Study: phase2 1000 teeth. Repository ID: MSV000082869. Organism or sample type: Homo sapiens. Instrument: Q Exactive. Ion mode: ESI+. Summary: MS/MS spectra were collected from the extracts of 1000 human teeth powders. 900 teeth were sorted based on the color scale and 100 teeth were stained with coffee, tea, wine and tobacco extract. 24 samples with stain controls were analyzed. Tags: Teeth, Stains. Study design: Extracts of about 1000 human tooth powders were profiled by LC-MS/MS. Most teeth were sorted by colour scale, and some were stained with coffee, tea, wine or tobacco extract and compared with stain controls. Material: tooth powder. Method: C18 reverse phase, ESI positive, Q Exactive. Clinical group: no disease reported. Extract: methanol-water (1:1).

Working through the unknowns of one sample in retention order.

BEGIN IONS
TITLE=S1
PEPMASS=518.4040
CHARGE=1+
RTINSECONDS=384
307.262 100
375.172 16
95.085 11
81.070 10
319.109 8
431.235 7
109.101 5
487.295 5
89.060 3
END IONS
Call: Best ion formula, uncertain: C28H56NO7+. Much of the strong signal is not assigned to this ion.

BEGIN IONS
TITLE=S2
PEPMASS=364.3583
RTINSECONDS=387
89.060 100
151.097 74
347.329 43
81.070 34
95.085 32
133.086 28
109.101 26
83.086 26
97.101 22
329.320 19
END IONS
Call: Ion formula C24H46NO+; adduct and structure open.

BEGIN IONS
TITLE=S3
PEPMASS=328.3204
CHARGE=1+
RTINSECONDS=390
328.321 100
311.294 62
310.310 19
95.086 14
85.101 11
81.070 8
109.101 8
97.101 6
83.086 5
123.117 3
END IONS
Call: [M+H]+ of C20H41NO2; probably NAE 18:0, CCCCCCCCCCCCCCCCCC(=O)NCCO or a near isomer. Estimated probability 0.82.
Fragment ions: m/z 328.321 C20H42NO2+ (precursor); m/z 311.294 C20H39O2+; m/z 310.310 C20H40NO+; m/z 123.117 C9H15+; m/z 109.101 C8H13+; m/z 97.101 C7H13+; m/z 95.086 C7H11+; m/z 85.101 C6H13+; m/z 83.086 C6H11+; m/z 81.070 C6H9+
Structure candidates for C20H41NO2 [M+H]+, most likely first: NAE 18:0, CCCCCCCCCCCCCCCCCC(=O)NCCO 82%; other 18%

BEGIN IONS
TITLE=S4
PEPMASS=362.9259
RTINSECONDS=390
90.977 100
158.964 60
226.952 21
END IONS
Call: Reads as inorganic or metal-containing ion. Estimated probability 0.80.

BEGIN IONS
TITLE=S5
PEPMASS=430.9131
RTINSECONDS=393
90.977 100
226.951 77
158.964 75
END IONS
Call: Likely salt cluster ion: C6H6O12Na7+. Estimated probability 0.84.

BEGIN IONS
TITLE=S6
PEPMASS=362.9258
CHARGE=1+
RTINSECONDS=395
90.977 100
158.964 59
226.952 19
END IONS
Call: Reads as inorganic or metal-containing ion. Estimated probability 0.80.

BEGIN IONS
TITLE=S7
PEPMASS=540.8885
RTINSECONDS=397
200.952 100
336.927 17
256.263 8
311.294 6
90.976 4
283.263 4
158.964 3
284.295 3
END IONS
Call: Reads as inorganic or metal-containing ion. Estimated probability 0.80.

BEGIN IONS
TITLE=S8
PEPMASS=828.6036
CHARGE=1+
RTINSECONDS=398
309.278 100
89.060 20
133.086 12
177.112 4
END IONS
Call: Tentatively CCCCCCCCC=CCCCCCCCC(=O)OCCOCCOCCOCCOCCOCCOCCOCCOCCOCCOCCOCCO or a related isomer (C42H82O14, [M+NH4]+). Estimated probability 0.68.
Fragment ions: m/z 309.278 C20H37O2+; m/z 133.086 C6H13O3+; m/z 89.060 C4H9O2+
Structure candidates for C42H82O14 [M+NH4]+, most likely first: CCCCCCCCC=CCCCCCCCC(=O)OCCOCCOCCOCCOCCOCCOCCOCCOCCOCCOCCOCCO 68%; other 32%

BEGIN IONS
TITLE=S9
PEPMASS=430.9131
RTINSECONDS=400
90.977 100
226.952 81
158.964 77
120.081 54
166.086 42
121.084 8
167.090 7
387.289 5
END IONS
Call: Reads as inorganic or metal-containing ion. Estimated probability 0.80.

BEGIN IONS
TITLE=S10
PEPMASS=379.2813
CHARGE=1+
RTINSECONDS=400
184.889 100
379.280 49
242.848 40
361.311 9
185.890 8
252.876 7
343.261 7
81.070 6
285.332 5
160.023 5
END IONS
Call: Best ion formula, uncertain: C21H40NaO4+. A better scan would help confirm this. Much of the strong signal is not assigned to this ion.

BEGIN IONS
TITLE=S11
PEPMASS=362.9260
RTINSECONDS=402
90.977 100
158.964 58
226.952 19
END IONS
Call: Reads as inorganic or metal-containing ion. Estimated probability 0.80.

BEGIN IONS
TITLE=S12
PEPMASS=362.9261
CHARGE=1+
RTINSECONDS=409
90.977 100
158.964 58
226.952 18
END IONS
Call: Reads as inorganic or metal-containing ion. Estimated probability 0.80.

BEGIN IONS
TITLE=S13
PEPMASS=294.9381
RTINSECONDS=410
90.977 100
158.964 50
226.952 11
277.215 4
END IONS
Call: Reads as inorganic or metal-containing ion. Estimated probability 0.80.

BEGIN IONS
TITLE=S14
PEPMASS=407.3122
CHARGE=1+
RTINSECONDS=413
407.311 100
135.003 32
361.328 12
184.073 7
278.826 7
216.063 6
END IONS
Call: Best ion formula, uncertain: C23H44NaO4+. Another ion of the same compound would help confirm this.

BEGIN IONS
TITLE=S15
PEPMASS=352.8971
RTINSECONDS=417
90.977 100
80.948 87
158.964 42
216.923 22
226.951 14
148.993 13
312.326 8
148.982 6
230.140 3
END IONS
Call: Reads as inorganic or metal-containing ion. Estimated probability 0.80.

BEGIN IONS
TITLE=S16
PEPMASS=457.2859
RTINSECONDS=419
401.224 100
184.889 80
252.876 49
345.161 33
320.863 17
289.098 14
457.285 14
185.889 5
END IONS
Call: Best ion formula, uncertain: C28H42O3P+. A better scan would help confirm this. Estimated probability 0.69.
Fragment ions: m/z 457.285 C28H42O3P+ (precursor); m/z 401.224 C24H34O3P+; m/z 345.161 C20H26O3P+; m/z 289.098 C16H18O3P+
Structure candidates for C28H41O3P [M+H]+, most likely first: CC(C)(C)c1cc(C(C)(C)C)c2op(O)oc3c(C(C)(C)C)cc(C(C)(C)C)cc3c2c1 17%; other 83%

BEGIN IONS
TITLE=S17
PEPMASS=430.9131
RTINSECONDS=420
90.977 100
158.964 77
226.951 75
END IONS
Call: Likely salt cluster ion: C6H6O12Na7+. Estimated probability 0.84.

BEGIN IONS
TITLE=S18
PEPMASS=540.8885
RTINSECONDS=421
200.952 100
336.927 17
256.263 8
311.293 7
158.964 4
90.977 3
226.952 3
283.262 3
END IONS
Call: Reads as inorganic or metal-containing ion. Estimated probability 0.80.

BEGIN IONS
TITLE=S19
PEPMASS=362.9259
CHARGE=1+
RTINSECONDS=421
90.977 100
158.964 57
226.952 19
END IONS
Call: Reads as inorganic or metal-containing ion. Estimated probability 0.80.

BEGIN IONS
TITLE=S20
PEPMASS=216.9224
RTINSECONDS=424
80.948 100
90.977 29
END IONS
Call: Likely salt cluster ion: C2H2O4ClNa4+. Estimated probability 0.97.

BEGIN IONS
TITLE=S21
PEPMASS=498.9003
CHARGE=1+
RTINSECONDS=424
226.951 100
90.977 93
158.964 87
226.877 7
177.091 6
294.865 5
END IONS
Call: Likely salt cluster ion: C7H3O10F6Na6+. Estimated probability 0.96.

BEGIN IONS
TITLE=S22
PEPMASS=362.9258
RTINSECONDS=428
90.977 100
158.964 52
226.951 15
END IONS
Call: Likely salt cluster ion: C5H5O10Na6+. Estimated probability 0.94.

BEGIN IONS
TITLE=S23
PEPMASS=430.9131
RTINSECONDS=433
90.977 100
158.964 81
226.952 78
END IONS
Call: Likely salt cluster ion: C6H6O12Na7+. Estimated probability 0.84.

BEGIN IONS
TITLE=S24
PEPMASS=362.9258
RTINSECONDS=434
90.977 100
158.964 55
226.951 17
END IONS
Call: Likely salt cluster ion: C5H5O10Na6+. Estimated probability 0.94.

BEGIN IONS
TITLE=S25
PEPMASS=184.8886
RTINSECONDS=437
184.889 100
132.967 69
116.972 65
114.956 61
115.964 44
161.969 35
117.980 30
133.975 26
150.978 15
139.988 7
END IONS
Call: Reads as inorganic or metal-containing ion. Estimated probability 0.80.

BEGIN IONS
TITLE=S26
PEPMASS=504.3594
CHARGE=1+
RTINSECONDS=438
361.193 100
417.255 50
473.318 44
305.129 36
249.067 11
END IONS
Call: Precursor loses CH5N to 473.318. Tentative formulas, best first: C30H51NO3P+ (score 0.25, explains 100%).

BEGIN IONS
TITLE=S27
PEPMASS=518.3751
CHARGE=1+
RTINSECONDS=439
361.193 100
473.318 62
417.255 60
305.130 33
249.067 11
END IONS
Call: Precursor loses C2H7N to 473.318. Tentative formulas, best first: C31H53NO3P+ (score 0.24, explains 100%).

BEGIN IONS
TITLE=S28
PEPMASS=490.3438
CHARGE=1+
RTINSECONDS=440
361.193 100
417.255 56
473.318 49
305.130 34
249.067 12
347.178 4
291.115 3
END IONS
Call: Best ion formula, uncertain: C29H49NO3P+. Estimated probability 0.78.
Fragment ions: m/z 473.318 C29H46O3P+; m/z 417.255 C25H38O3P+; m/z 361.193 C21H30O3P+; m/z 347.178 C20H28O3P+; m/z 305.130 C17H22O3P+; m/z 249.067 C13H14O3P+
Structure candidates for C29H45O3P [M+NH4]+, most likely first: bis(2,4-ditert-butylphenyl) methyl phosphite, COP(Oc1ccc(C(C)(C)C)cc1C(C)(C)C)Oc1ccc(C(C)(C)C)cc1C(C)(C)C 30%; CC(C)(C)c1ccc(OP(C)(=O)Oc2ccc(C(C)(C)C)cc2C(C)(C)C)c(C(C)(C)C)c1 11%; other 59%

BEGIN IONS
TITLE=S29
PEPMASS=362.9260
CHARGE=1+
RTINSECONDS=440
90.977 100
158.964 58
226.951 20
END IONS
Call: Reads as inorganic or metal-containing ion. Estimated probability 0.80.

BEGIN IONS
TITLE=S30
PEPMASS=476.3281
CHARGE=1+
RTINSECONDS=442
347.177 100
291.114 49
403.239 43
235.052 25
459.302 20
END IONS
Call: Tentatively bis(2,4-ditert-butylphenyl) hydrogen phosphite, CC(C)(C)c1ccc(OP(O)Oc2ccc(C(C)(C)C)cc2C(C)(C)C)c(C(C)(C)C)c1 (C28H43O3P, [M+NH4]+). Estimated probability 0.57.
Fragment ions: m/z 459.302 C28H44O3P+; m/z 403.239 C24H36O3P+; m/z 347.177 C20H28O3P+; m/z 291.114 C16H20O3P+; m/z 235.052 C12H12O3P+
Structure candidates for C28H43O3P [M+NH4]+, most likely first: bis(2,4-ditert-butylphenyl) hydrogen phosphite, CC(C)(C)c1ccc(OP(O)Oc2ccc(C(C)(C)C)cc2C(C)(C)C)c(C(C)(C)C)c1 57%; other 43%

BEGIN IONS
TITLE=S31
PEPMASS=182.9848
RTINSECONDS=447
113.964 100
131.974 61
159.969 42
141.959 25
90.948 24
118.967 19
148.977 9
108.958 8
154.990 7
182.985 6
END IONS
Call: Reads as inorganic or metal-containing ion. Estimated probability 0.80.

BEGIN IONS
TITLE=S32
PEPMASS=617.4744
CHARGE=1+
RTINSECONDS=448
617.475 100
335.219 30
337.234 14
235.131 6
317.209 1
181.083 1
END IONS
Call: C36H66NaO6+; most likely C36H66O6 as [M+Na]+. No structure assigned. Estimated probability 0.83.
Fragment ions: m/z 617.475 C36H66NaO6+ (precursor); m/z 337.234 C18H34NaO4+; m/z 335.219 C18H32NaO4+; m/z 317.209 C18H30NaO3+; m/z 235.131 C12H20NaO3+

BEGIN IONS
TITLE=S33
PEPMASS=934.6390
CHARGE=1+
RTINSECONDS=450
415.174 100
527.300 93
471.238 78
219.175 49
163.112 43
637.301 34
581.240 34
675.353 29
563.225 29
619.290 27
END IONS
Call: [M+NH4]+ of C56H84O10, probably CC(C)(C)c1cc(CCC(=O)OCC(CO)(COC(=O)CCc2cc(C(C)(C)C)c(O)c(C(C)(C)C)c2)COC(=O)CCc2cc(C(C)(C)C)c(O)c(C(C)(C)C)c2)cc(C(C)(C)C)c1O. Estimated probability 0.74.
Fragment ions: m/z 637.301 C36H45O10+; m/z 581.240 C32H37O10+; m/z 527.300 C31H43O7+; m/z 471.238 C27H35O7+; m/z 415.174 C23H27O7+; m/z 219.175 C15H23O+ from *Cc1cc(C(C)(C)C)c(O)c(C(C)(C)C)c1; m/z 163.112 C11H15O+
Structure candidates for C56H84O10 [M+NH4]+, most likely first: CC(C)(C)c1cc(CCC(=O)OCC(CO)(COC(=O)CCc2cc(C(C)(C)C)c(O)c(C(C)(C)C)c2)COC(=O)CCc2cc(C(C)(C)C)c(O)c(C(C)(C)C)c2)cc(C(C)(C)C)c1O 74%; other 26%

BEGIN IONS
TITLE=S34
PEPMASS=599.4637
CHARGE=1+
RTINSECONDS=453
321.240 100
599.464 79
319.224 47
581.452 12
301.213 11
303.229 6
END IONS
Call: C36H64NaO5+; most likely C36H64O5 as [M+Na]+. No structure assigned. Estimated probability 0.87.
Fragment ions: m/z 599.464 C36H64NaO5+ (precursor); m/z 581.452 C36H62NaO4+; m/z 321.240 C18H34NaO3+; m/z 319.224 C18H32NaO3+; m/z 303.229 C18H32NaO2+; m/z 301.213 C18H30NaO2+
